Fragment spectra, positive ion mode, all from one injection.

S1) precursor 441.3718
strong (>30%): 441.371 [C30H49O2+ precursor]
medium (5-30%): 95.087 161.096 [C11H13O+] 191.177 [C14H23+] 203.106 [C13H15O2+] 221.116 381.297 382.299 389.304 439.356
weak (<5%): 137.132 [C10H17+] 229.194 [C17H25+] 277.182 333.240
Result: Composition C30H49O2+; not identified further. Confidence 0.99. Eluted at 9.9 min.

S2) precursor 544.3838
strong (>30%): 183.064 [C9H11O4+] 225.075 [C11H13O5+] 281.137 [C15H21O5+] 355.210 [C19H31O6+]
medium (5-30%): 207.065 [C11H11O4+] 226.078 243.085 [C11H15O6+] 263.125 [C15H19O4+] 282.140 299.148 [C15H23O6+] 337.200 356.213 467.336 [C27H47O6+ (loss of C2H7NO2)] 468.341
Result: Ion formula probably C29H54NO8+. Confidence 0.57. Eluted at 11.3 min.

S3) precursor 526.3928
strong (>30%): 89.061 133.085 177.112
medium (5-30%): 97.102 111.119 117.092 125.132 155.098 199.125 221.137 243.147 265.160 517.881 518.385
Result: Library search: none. Ranked ion formulas (unconfirmed): C26H56NO9+ 0.12. Fragments with one fitting formula: 125.132 C9H17+, 97.102 C7H13+, 89.061 C4H9O2+. Eluted at 10.4 min.

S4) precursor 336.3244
strong (>30%): 319.299 [C22H39O+ (loss of NH3)] 336.326 [C22H42NO+ precursor]
medium (5-30%): 81.072 83.087 95.086 [C7H11+] 97.102 [C7H13+] 109.101 [C8H13+] 111.117 [C8H15+] 123.118 [C9H15+] 135.117 [C10H15+] 137.132 [C10H17+] 184.168 [C11H22NO+] 301.286 [C22H37+ (loss of H2O + NH3)] 320.304
Result: Ion formula probably C22H42NO+. Confidence 0.87. Eluted at 10.4 min.

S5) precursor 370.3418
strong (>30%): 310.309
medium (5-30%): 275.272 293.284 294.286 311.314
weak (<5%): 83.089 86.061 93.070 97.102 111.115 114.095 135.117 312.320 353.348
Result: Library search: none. Ranked ion formulas (unconfirmed): C21H44N3O2+ 0.70. If right, neutral C21H43N3O2, [M+H]+. Under C21H44N3O2+: peaks explained: 310.309 C20H40NO+, 293.284 C20H37O+, 275.272 C20H35+. Eluted at 9.8 min.

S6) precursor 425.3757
strong (>30%): 191.178 [C14H23+] 203.177 [C15H23+] 247.203 [C17H27O+] 423.324 425.376 [C30H49O+ precursor]
medium (5-30%): 109.103 [C8H13+] 123.115 [C9H15+] 163.148 [C12H19+] 179.141 [C12H19O+] 217.193 [C16H25+] 219.207 229.194 [C17H25+] 365.335 409.382
Result: Ion formula probably C30H49O+. Confidence 0.87. Eluted at 9.9 min.

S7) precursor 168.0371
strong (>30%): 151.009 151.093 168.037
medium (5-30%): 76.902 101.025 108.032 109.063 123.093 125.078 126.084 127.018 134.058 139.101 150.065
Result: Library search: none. Formula: undetermined. Losses from the precursor: NH3 to 151.009. Eluted at 11.0 min.

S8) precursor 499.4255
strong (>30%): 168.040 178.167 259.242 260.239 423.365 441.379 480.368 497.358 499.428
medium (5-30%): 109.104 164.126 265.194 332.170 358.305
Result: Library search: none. Formula: undetermined. Fragments with one fitting formula: 164.126 C7H18NO3+. Eluted at 10.5 min.

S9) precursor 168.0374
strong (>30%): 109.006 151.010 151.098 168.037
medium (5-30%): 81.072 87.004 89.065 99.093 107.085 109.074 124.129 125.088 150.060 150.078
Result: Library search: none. Formula: undetermined. Losses from the precursor: NH3 to 151.010. Eluted at 10.2 min.

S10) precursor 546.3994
strong (>30%): 185.080 [C9H13O4+] 225.075 [C11H13O5+] 245.101 [C11H17O6+]
medium (5-30%): 139.074 [C8H11O2+] 167.070 [C9H11O3+] 186.083 207.064 [C11H11O4+] 226.078 281.136 [C15H21O5+] 299.149 [C15H23O6+] 355.210 356.214 357.223 [C19H33O6+] 467.337 [C27H47O6+ (loss of C2H9NO2)]
Result: Likely formula C29H52O8 ([M+NH4]+, ion C29H56NO8+). Confidence 0.79. Eluted at 11.5 min.

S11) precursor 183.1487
strong (>30%): 72.084 156.138 [C9H18NO+ (loss of HCN)] 183.149 [C10H19N2O+ precursor]
medium (5-30%): 85.063 [C5H9O+ (loss of C5H10N2)] 95.083 156.167
weak (<5%): 96.092 126.088 139.089 141.056 141.099 156.086 156.103 166.093
Result: Likely formula C10H18N2O ([M+H]+, ion C10H19N2O+). A better scan would help confirm this. Confidence 0.92. Eluted at 10.0 min.
Ranked candidates: N-(1-cyano-2-methylpropyl)-3-methylbutanamide, CC(C)CC(=O)NC(C#N)C(C)C as [M+H]+ 7%; Valrocemide, CCCC(CCC)C(=O)NCC(N)=O as [M+H-H2O]+ 4%; N-(1-cyano-2-methylpropyl)-2,2-dimethylpropanamide, CC(C)C(C#N)NC(=O)C(C)(C)C as [M+H]+ 3%; something else 86%

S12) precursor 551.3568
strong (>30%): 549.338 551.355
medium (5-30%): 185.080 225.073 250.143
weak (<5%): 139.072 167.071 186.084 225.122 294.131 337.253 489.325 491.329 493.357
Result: Ion formula probably C29H52NaO8+. Another ion of the same compound would help confirm this. Eluted at 11.5 min.

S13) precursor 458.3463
strong (>30%): 157.049 181.049 199.060 255.121 311.183
medium (5-30%): 109.066 141.056 159.066 182.049 256.125 269.174 271.193 312.188 441.318
Result: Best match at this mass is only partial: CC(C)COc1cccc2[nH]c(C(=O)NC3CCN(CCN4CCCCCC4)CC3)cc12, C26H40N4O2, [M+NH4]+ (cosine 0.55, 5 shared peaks). Formula: undetermined. Losses from the precursor: NH3 to 441.318. Eluted at 11.5 min.

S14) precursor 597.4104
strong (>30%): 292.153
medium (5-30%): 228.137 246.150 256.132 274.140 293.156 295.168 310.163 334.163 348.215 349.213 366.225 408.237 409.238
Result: Ion formula probably C35H58NaO6+. Another ion of the same compound would help confirm this. Some main peaks are unassigned, so the spectrum may be mixed. Eluted at 10.0 min.

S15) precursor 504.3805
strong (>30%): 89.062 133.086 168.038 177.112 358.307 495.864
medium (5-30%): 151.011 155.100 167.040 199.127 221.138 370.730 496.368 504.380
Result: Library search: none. Formula: undetermined. Eluted at 10.4 min.

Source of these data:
Source: Euphorbia segetalis
Instrument: Maxis II q-TOF
Preparation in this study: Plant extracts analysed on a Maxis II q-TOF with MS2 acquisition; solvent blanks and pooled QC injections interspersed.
Study design: Untargeted LC-MS/MS profiling of various Euphorbia species and plant parts (stems, trunks, pools) with QC and solvent blank runs. The design compares species, with no intervention.
Material: stem
Dataset: Various plant parts
